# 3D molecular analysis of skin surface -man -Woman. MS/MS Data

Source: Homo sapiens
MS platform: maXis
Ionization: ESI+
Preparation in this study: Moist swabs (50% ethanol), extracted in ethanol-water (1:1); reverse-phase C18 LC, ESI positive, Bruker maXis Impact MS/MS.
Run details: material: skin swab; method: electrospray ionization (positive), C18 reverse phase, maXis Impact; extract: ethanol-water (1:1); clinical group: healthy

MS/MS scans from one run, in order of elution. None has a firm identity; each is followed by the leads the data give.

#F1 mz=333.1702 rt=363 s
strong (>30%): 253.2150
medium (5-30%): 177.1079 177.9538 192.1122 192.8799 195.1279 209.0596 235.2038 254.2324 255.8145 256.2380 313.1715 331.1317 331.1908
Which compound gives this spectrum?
[M+Na]+ of C14H30O5S; probably C12-ae1s (tentative), CCCCCCCCCCCCOCCOS(=O)(=O)O or a near isomer.

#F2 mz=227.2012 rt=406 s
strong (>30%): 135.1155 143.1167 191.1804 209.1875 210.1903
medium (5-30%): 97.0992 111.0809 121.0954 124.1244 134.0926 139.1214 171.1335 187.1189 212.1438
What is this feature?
The ion is C14H27O2+. Much of the strong signal is not assigned to this ion.

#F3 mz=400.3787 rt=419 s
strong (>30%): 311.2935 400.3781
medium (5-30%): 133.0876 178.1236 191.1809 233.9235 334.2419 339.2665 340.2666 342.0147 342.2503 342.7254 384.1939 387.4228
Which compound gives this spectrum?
Ion formula probably C24H50NO3+.
